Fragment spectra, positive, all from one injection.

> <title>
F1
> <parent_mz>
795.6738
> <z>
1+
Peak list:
* [184.073]=100 [C5H15NO4P+]
* [86.097]=24 [C5H12N+]
* [262.252]=23
* [795.674]=15 [C47H92N2O5P+ precursor]
* [125.000]=14 [C2H6O4P+]
* [264.268]=8
* [60.081]=5 [C3H10N+]
* [92.020]=5
* [104.107]=5 [C5H14NO+]
* [778.651]=4
* [185.076]=3
A weak lead: SM 42:2;O2, C47H93N2O6P, [M+H-H2O]+. Another ion of the same compound would help confirm this. RT 15.9 min.

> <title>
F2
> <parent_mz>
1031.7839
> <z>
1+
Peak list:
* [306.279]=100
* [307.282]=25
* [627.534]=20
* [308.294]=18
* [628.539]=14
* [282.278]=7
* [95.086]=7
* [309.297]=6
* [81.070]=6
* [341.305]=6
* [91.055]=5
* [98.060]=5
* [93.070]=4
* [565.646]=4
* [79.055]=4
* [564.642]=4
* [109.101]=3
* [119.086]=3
Tentative composition C61H109NO9P+. The selected precursor is its M+1 isotope peak. RT 16.4 min.

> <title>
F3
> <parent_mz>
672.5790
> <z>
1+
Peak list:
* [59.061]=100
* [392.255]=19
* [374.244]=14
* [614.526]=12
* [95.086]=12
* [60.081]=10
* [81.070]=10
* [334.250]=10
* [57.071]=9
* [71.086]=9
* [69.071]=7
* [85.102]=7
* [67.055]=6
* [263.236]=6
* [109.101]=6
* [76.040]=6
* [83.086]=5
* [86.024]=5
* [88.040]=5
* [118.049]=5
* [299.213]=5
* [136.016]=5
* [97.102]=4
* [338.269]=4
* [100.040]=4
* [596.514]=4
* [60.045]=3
Low-mass fragments fit 109.101 C8H13+, 95.086 C7H11+, 88.040 C3H6NO2+, 86.024 C3H4NO2+, 85.102 C6H13+, 83.086 C6H11+, 81.070 C6H9+, 76.040 C2H6NO2+, 71.086 C5H11+, 69.071 C5H9+, 67.055 C5H7+. RT 16.3 min.

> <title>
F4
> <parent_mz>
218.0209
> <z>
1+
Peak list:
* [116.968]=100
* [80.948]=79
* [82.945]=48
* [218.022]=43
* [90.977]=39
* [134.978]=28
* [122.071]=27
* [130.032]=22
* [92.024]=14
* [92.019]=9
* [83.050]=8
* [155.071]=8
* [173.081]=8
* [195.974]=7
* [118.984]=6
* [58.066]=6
Reads as inorganic or metal-containing ion. RT 20.9 min.

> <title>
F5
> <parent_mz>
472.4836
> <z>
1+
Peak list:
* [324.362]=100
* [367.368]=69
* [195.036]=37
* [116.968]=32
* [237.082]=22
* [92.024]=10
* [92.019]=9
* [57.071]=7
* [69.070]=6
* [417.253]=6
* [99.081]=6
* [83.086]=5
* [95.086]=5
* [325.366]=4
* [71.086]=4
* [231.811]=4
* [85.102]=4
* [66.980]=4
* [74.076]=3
Low-mass fragments fit 99.081 C6H11O+, 92.024 C4H2N3+, 69.070 C5H9+. RT 12.2 min.

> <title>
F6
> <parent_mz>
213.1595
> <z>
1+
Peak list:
* [88.076]=100 [C4H10NO+]
* [213.159]=39 [C11H21N2O2+ precursor]
* [106.065]=9 [C7H8N+]
* [186.058]=7
* [192.912]=5
* [157.038]=5
Ion C11H21N2O2+, likely [M+H]+ of C11H20N2O2; structure open. RT 24.3 min.

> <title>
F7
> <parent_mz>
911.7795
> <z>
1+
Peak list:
* [612.496]=100
* [613.497]=55 [C38H65N2O4+]
* [614.440]=48 [C37H60NO6+]
* [81.070]=35 [C6H9+]
* [95.086]=29 [C7H11+]
* [67.055]=28 [C5H7+]
* [611.498]=22
* [74.060]=17 [C3H8NO+]
* [69.070]=17 [C5H9+]
* [83.086]=16 [C6H11+]
* [580.469]=13 [C35H64O6+•]
* [109.102]=13 [C8H13+]
* [79.055]=12 [C6H7+]
* [97.102]=7 [C7H13+]
* [93.070]=6 [C7H9+]
* [262.252]=6 [C18H32N+]
* [280.263]=6 [C18H34NO+]
* [610.493]=6
* [318.237]=5
* [581.470]=5
* [91.055]=5 [C7H7+]
* [105.070]=5 [C8H9+]
* [632.457]=5
* [119.086]=4 [C9H11+]
* [121.101]=4 [C9H13+]
* [370.223]=4 [C19H32NO6+]
* [294.280]=4 [C19H36NO+]
* [67.058]=4
Composition C57H103N2O6+; not identified further. Another ion of the same compound would help confirm this. RT 18.0 min.

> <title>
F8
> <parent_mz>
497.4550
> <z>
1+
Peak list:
* [71.086]=100 [C5H11+]
* [201.127]=92
* [57.071]=82 [C4H9+]
* [85.102]=66 [C6H13+]
* [73.065]=52 [C4H9O+]
* [129.054]=51 [C6H9O3+]
* [111.044]=45 [C6H7O2+]
* [101.060]=45 [C5H9O2+]
* [69.070]=37 [C5H9+]
* [115.075]=28 [C6H11O2+]
* [60.045]=27
* [92.024]=25
* [422.432]=25
* [97.065]=23 [C6H9O+]
* [147.065]=22 [C6H11O4+]
* [125.096]=22 [C8H13O+]
* [297.244]=18 [C18H33O3+]
* [298.310]=16
* [352.393]=16
* [92.018]=13
* [184.073]=8
* [311.256]=8
* [354.373]=7
* [173.096]=7
* [338.379]=7
* [99.117]=7 [C7H15+]
* [113.132]=6 [C8H17+]
* [142.122]=6
Composition C31H61O4+; not identified further. A better scan would help confirm this. RT 15.2 min.

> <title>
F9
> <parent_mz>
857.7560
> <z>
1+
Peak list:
* [857.754]=100 [C53H102NaO6+ precursor]
* [195.036]=28
* [116.968]=19
* [71.086]=16 [C5H11+]
* [95.086]=15 [C7H11+]
* [85.102]=13 [C6H13+]
* [579.536]=9 [C37H71O4+]
* [109.101]=9 [C8H13+]
* [81.071]=8 [C6H9+]
* [601.515]=7
* [237.083]=7
* [551.501]=6 [C33H68NaO4+]
* [67.055]=4 [C5H7+]
* [83.086]=4 [C6H11+]
* [97.101]=4 [C7H13+]
* [123.118]=3 [C9H15+]
* [184.073]=3
* [92.020]=2
* [252.740]=2
* [100.125]=2
* [271.155]=2 [C14H23O5+]
* [316.983]=2
* [239.000]=2
* [212.194]=2
Composition C53H102NaO6+; not identified further. RT 19.2 min.

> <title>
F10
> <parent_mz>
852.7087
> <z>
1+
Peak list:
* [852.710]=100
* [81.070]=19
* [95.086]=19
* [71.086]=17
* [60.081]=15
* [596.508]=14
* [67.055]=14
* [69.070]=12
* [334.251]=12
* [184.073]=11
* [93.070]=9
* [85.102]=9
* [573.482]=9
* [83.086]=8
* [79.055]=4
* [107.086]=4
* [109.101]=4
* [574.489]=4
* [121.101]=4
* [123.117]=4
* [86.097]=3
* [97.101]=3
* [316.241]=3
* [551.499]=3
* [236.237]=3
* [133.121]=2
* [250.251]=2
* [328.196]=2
Low-mass fragments fit 123.117 C9H15+, 121.101 C9H13+, 109.101 C8H13+, 107.086 C8H11+, 97.101 C7H13+, 95.086 C7H11+, 93.070 C7H9+, 86.097 C5H12N+, 85.102 C6H13+, 83.086 C6H11+, 81.070 C6H9+, 79.055 C6H7+, 71.086 C5H11+, 69.070 C5H9+, 67.055 C5H7+. RT 18.4 min.

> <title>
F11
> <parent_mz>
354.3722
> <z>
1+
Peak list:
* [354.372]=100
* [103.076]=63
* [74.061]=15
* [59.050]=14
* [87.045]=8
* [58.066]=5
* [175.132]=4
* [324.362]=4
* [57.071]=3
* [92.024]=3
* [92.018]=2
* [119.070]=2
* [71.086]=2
Low-mass fragments fit 103.076 C5H11O2+, 87.045 C4H7O2+, 74.061 C3H8NO+, 58.066 C3H8N+. RT 14.4 min.

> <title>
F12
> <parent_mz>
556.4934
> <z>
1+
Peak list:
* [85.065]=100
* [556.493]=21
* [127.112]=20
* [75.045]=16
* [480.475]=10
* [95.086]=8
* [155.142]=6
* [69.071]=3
Formula candidates: C33H66NO5+ (score 0.90, explains 78%). If C33H66NO5+: peaks explained: 127.112 C8H15O+, 95.086 C7H11+, 85.065 C5H9O+, 75.045 C3H7O2+. RT 16.2 min.

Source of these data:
Source: Homo sapiens
Acquired on: Q-Exactive MS
Study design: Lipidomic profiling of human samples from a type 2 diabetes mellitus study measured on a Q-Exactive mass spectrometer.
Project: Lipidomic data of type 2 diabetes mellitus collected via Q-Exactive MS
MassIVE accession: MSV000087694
